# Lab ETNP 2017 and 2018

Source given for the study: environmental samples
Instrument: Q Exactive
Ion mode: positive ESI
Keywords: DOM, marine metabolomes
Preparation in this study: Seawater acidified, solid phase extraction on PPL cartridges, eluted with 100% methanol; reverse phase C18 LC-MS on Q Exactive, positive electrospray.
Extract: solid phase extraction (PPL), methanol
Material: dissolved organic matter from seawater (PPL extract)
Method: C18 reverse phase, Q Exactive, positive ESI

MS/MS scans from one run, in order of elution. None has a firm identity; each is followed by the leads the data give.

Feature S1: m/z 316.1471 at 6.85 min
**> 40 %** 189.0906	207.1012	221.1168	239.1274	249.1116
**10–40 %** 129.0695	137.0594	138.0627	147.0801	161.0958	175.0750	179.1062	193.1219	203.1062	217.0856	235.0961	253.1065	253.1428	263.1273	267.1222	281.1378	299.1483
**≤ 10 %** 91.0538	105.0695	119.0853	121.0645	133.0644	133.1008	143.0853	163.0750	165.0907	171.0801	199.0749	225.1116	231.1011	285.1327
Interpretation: By mass alone: 171.0801 C12H11O+, 161.0958 C11H13O+, 147.0801 C10H11O+, 143.0853 C11H11+, 129.0695 C10H9+, 119.0853 C9H11+.

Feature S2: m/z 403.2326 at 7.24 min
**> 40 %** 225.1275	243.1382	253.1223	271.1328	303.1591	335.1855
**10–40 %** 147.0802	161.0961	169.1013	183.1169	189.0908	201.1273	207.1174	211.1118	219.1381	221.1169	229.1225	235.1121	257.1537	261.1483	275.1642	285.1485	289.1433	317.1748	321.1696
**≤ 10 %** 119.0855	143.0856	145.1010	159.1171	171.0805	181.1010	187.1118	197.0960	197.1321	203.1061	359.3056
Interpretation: Ion C20H35O8+, likely [M+H]+ of C20H34O8; structure open. Confidence 0.84.
Fragment ions: 119.0855 C9H11+ | 143.0856 C11H11+ | 145.1010 C11H13+ | 147.0802 C10H11O+ | 159.1171 C12H15+ | 161.0961 C11H13O+ | 169.1013 C13H13+ | 171.0805 C12H11O+ | 181.1010 C14H13+ | 183.1169 C14H15+ | 187.1118 C13H15O+ | 189.0908 C12H13O2+ | 197.0960 C14H13O+ | 197.1321 C15H17+ | 201.1273 C14H17O+ | 203.1061 C13H15O2+ | 207.1174 C16H15+ | 211.1118 C15H15O+ | 219.1381 C14H19O2+ | 221.1169 C13H17O3+ | 257.1537 C17H21O2+ | 271.1328 C17H19O3+ | 275.1642 C17H23O3+ | 285.1485 C18H21O3+ | 289.1433 C17H21O4+ | 303.1591 C18H23O4+ | 317.1748 C19H25O4+ | 321.1696 C18H25O5+ | 335.1855 C19H27O5+

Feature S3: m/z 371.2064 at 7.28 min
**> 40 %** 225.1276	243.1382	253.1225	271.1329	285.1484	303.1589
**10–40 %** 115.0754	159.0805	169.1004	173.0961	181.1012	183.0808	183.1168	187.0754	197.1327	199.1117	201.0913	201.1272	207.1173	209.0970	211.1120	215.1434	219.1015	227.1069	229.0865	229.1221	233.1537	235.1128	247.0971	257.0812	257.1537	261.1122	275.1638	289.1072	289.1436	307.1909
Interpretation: Ion C19H31O7+, likely [M+H]+ of C19H30O7; structure open. Confidence 0.82.
Fragment ions: 115.0754 C6H11O2+ | 159.0805 C11H11O+ | 169.1004 C13H13+ | 173.0961 C12H13O+ | 181.1012 C14H13+ | 183.0808 C13H11O+ | 183.1168 C14H15+ | 187.0754 C12H11O2+ | 197.1327 C15H17+ | 199.1117 C14H15O+ | 201.0913 C13H13O2+ | 201.1272 C14H17O+ | 207.1173 C16H15+ | 225.1276 C16H17O+ | 233.1537 C15H21O2+ | 243.1382 C16H19O2+ | 253.1225 C17H17O2+ | 257.1537 C17H21O2+ | 271.1329 C17H19O3+ | 275.1638 C17H23O3+ | 285.1484 C18H21O3+ | 289.1436 C17H21O4+ | 303.1589 C18H23O4+ | 307.1909 C18H27O4+

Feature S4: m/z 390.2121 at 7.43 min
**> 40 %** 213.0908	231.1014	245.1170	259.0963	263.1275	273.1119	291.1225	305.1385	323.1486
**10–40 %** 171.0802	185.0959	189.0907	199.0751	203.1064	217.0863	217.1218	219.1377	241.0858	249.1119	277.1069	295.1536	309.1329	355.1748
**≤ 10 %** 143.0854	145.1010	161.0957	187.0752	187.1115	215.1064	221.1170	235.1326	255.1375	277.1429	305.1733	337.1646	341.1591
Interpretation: Ion C18H32NO8+, likely [M+NH4]+ of C18H28O8; structure open. Confidence 0.93.
Fragment ions: 143.0854 C11H11+ | 145.1010 C11H13+ | 161.0957 C11H13O+ | 171.0802 C12H11O+ | 185.0959 C13H13O+ | 187.0752 C12H11O2+ | 187.1115 C13H15O+ | 189.0907 C12H13O2+ | 199.0751 C13H11O2+ | 203.1064 C13H15O2+ | 213.0908 C14H13O2+ | 245.1170 C15H17O3+ | 255.1375 C17H19O2+ | 259.0963 C15H15O4+ | 263.1275 C15H19O4+ | 273.1119 C16H17O4+ | 277.1069 C15H17O5+ | 277.1429 C16H21O4+ | 291.1225 C16H19O5+ | 295.1536 C16H23O5+ | 305.1385 C17H21O5+ | 309.1329 C16H21O6+ | 323.1486 C17H23O6+ | 337.1646 C18H25O6+ | 341.1591 C17H25O7+ | 355.1748 C18H27O7+

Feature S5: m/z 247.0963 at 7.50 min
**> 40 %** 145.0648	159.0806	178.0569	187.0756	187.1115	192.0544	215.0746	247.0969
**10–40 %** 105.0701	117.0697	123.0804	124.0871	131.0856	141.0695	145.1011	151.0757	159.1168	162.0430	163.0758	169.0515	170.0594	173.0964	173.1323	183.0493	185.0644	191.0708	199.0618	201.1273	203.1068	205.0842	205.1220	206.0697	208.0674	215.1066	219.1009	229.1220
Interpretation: Best ion formula, uncertain: C14H15O4+. Confidence 0.79.
Fragment ions: 105.0701 C8H9+ | 117.0697 C9H9+ | 123.0804 C8H11O+ | 131.0856 C10H11+ | 141.0695 C11H9+ | 145.0648 C10H9O+ | 145.1011 C11H13+ | 151.0757 C9H11O2+ | 159.0806 C11H11O+ | 159.1168 C12H15+ | 163.0758 C10H11O2+ | 173.0964 C12H13O+ | 187.0756 C12H11O2+ | 191.0708 C11H11O3+ | 203.1068 C13H15O2+ | 219.1009 C13H15O3+ | 247.0969 precursor

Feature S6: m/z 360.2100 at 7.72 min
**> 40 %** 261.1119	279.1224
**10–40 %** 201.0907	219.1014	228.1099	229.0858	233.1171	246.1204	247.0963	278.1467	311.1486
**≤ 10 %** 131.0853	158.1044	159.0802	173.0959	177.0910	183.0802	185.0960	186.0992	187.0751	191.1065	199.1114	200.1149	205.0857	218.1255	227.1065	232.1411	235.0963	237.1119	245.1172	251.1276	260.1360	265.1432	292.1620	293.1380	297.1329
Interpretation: Best ion formula, uncertain: C18H31O7+. What was isolated is the M+1 isotope of that ion. Confidence 0.56.

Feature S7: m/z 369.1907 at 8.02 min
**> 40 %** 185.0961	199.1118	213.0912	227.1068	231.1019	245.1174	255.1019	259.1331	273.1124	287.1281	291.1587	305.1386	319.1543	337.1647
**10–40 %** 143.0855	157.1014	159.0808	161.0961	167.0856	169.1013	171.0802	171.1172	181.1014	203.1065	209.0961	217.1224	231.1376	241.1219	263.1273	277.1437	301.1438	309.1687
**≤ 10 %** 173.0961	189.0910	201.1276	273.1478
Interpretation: The ion is C19H29O7+. Confidence 0.98.
Fragment ions: 143.0855 C11H11+ | 157.1014 C12H13+ | 159.0808 C11H11O+ | 161.0961 C11H13O+ | 167.0856 C13H11+ | 169.1013 C13H13+ | 171.0802 C12H11O+ | 171.1172 C13H15+ | 173.0961 C12H13O+ | 181.1014 C14H13+ | 185.0961 C13H13O+ | 189.0910 C12H13O2+ | 199.1118 C14H15O+ | 201.1276 C14H17O+ | 203.1065 C13H15O2+ | 217.1224 C14H17O2+ | 231.1376 C15H19O2+ | 241.1219 C16H17O2+ | 255.1019 C16H15O3+ | 259.1331 C16H19O3+ | 263.1273 C15H19O4+ | 273.1124 C16H17O4+ | 273.1478 C17H21O3+ | 277.1437 C16H21O4+ | 287.1281 C17H19O4+ | 291.1587 C17H23O4+ | 301.1438 C18H21O4+ | 305.1386 C17H21O5+ | 319.1543 C18H23O5+ | 337.1647 C18H25O6+

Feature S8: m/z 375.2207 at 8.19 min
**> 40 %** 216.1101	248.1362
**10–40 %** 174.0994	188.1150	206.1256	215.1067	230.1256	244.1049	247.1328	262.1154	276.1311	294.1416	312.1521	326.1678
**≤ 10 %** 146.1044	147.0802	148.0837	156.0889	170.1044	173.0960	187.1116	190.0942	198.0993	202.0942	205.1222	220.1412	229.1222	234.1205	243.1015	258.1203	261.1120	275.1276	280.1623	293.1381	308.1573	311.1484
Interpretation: The ion is C18H32NO7+. What was isolated is the M+1 isotope of that ion.

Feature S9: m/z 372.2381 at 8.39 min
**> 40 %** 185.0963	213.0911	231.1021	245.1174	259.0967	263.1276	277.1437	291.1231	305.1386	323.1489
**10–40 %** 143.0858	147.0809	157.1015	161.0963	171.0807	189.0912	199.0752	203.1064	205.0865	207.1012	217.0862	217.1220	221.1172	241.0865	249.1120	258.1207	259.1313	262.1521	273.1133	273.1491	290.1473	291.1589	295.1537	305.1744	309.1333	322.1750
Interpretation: Reads as calcium adduct ion (CaC14H37N4O3Na+). Confidence 0.66.

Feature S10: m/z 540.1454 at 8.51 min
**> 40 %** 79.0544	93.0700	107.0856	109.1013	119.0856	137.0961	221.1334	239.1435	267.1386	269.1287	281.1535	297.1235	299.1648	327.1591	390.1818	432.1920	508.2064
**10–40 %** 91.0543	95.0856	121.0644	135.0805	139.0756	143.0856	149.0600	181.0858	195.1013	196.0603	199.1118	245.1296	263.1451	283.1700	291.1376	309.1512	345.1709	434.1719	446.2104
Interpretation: By mass alone: 143.0856 C11H11+, 139.0756 C8H11O2+, 137.0961 C9H13O+, 135.0805 C9H11O+, 121.0644 C8H9O+, 119.0856 C9H11+, 109.1013 C8H13+, 107.0856 C8H11+, 95.0856 C7H11+, 93.0700 C7H9+, 91.0543 C7H7+, 79.0544 C6H7+. Commonly read as 91.0543 (benzyl or tropylium), though other structures fit.

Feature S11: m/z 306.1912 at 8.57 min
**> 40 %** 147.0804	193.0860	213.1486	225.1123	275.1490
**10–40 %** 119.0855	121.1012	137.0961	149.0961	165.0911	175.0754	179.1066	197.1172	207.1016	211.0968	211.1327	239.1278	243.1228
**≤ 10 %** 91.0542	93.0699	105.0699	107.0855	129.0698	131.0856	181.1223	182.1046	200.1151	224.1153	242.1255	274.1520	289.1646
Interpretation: [M+NH4]+ of C14H24O6; a weak lead is trimethyl octane-1,1,8-tricarboxylate, COC(=O)CCCCCCCC(C(=O)OC)C(=O)OC or something close to it. Likely class: Fatty Acyls. Confidence 0.50.
Candidates for C14H24O6 [M+NH4]+, with the chance of each: trimethyl octane-1,1,8-tricarboxylate, COC(=O)CCCCCCCC(C(=O)OC)C(=O)OC: 16% | other: 84%
Fragment ions: 105.0699 C8H9+ | 107.0855 C8H11+ | 119.0855 C9H11+ | 121.1012 C9H13+ | 131.0856 C10H11+ | 137.0961 C9H13O+ | 147.0804 C10H11O+ | 149.0961 C10H13O+ | 165.0911 C10H13O2+ | 175.0754 C11H11O2+ | 179.1066 C11H15O2+ | 181.1223 C11H17O2+ | 193.0860 C11H13O3+ | 197.1172 C11H17O3+ | 207.1016 C12H15O3+ | 211.0968 C11H15O4+ | 211.1327 C12H19O3+ | 213.1486 C12H21O3+ | 225.1123 C12H17O4+ | 239.1278 C13H19O4+ | 243.1228 C12H19O5+ | 275.1490 C13H23O6+ | 289.1646 C14H25O6+

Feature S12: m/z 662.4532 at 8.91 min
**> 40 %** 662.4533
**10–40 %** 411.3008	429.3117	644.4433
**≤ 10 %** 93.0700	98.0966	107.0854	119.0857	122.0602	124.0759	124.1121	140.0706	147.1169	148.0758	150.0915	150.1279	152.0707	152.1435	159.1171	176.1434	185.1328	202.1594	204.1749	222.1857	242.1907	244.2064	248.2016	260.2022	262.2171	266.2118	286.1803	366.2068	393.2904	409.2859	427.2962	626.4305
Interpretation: Best ion formula, uncertain: C40H60N3O5+. Confidence 0.81.
Fragment ions: 93.0700 C7H9+ | 98.0966 C6H12N+ | 107.0854 C8H11+ | 119.0857 C9H11+ | 122.0602 C7H8NO+ | 124.0759 C7H10NO+ | 124.1121 C8H14N+ | 140.0706 C7H10NO2+ | 147.1169 C11H15+ | 148.0758 C9H10NO+ | 150.1279 C10H16N+ | 152.0707 C8H10NO2+ | 152.1435 C10H18N+ | 159.1171 C12H15+ | 176.1434 C12H18N+ | 202.1594 C14H20N+ | 204.1749 C14H22N+ | 222.1857 C14H24NO+ | 242.1907 C17H24N+ | 244.2064 C17H26N+ | 248.2016 C16H26NO+ | 262.2171 C17H28NO+ | 266.2118 C16H28NO2+ | 286.1803 C18H24NO2+ | 366.2068 C23H28NO3+ | 393.2904 C26H37N2O+ | 409.2859 C26H37N2O2+ | 411.3008 C26H39N2O2+ | 427.2962 C26H39N2O3+ | 429.3117 C26H41N2O3+ | 626.4305 C40H56N3O3+ | 644.4433 C40H58N3O4+ | 662.4533 precursor

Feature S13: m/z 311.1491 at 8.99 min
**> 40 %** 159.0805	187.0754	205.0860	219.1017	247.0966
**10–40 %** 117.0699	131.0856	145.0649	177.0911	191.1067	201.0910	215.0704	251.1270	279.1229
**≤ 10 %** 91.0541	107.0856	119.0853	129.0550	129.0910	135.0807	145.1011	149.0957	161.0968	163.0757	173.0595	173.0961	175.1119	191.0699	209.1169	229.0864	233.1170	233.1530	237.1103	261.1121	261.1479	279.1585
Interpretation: Ion C16H23O6+, likely [M+H]+ of C16H22O6; structure open. Confidence 0.93.
Candidates for C16H22O6 [M+H]+, with the chance of each: COC(=O)CCc1oc(CCCC(C)=O)c(C)c1C(=O)OC: 8% | trimethyl 6,7-dimethylidenecyclooctane-1,1,4-tricarboxylate, C=C1CC(C(=O)OC)CCC(C(=O)OC)(C(=O)OC)CC1=C: 3% | other: 89%
Fragment ions: 91.0541 C7H7+ | 107.0856 C8H11+ | 117.0699 C9H9+ | 129.0550 C6H9O3+ | 129.0910 C7H13O2+ | 131.0856 C10H11+ | 135.0807 C9H11O+ | 145.0649 C10H9O+ | 145.1011 C11H13+ | 149.0957 C10H13O+ | 159.0805 C11H11O+ | 161.0968 C11H13O+ | 163.0757 C10H11O2+ | 173.0961 C12H13O+ | 177.0911 C11H13O2+ | 191.0699 C11H11O3+ | 191.1067 C12H15O2+ | 201.0910 C13H13O2+ | 205.0860 C12H13O3+ | 209.1169 C12H17O3+ | 215.0704 C13H11O3+ | 219.1017 C13H15O3+ | 229.0864 C14H13O3+ | 233.1170 C14H17O3+ | 233.1530 C15H21O2+ | 247.0966 C14H15O4+ | 251.1270 C14H19O4+ | 261.1121 C15H17O4+ | 279.1229 C15H19O5+

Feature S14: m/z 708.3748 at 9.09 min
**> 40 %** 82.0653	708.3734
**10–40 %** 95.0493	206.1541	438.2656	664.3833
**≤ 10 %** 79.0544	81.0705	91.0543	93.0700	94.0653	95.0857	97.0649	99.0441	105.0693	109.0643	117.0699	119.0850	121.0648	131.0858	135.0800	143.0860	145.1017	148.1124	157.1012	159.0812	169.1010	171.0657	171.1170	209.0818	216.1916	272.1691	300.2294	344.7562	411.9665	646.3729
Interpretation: Ranked ion formulas (unconfirmed): C40H54NO10+ 0.52. If right, neutral C40H53NO10, [M+H]+. Under C40H54NO10+: fragment formulas: 664.3833 C39H54NO8+, 646.3729 C39H52NO7+, 206.1541 C13H20NO+, 171.0657 C8H11O4+, 169.1010 C13H13+, 148.1124 C10H14N+, 131.0858 C10H11+, 121.0648 C8H9O+, 95.0493 C6H7O+, 94.0653 C6H8N+, 93.0700 C7H9+, 91.0543 C7H7+, 82.0653 C5H8N+, 81.0705 C6H9+.

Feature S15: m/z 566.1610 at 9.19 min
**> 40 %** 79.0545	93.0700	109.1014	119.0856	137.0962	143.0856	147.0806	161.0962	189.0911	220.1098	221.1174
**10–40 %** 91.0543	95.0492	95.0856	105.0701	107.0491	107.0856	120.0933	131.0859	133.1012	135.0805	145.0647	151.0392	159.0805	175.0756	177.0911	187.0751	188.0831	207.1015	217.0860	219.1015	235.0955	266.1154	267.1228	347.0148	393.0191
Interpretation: By mass alone: 143.0856 C11H11+, 137.0962 C9H13O+, 135.0805 C9H11O+, 133.1012 C10H13+, 131.0859 C10H11+, 119.0856 C9H11+, 109.1014 C8H13+, 107.0856 C8H11+, 107.0491 C7H7O+, 105.0701 C8H9+, 95.0856 C7H11+, 95.0492 C6H7O+, 93.0700 C7H9+, 91.0543 C7H7+, 79.0545 C6H7+. Commonly read as 91.0543 (benzyl or tropylium), though other structures fit. Ranked ion formulas (unconfirmed): C24H28N3O13+ 0.35.
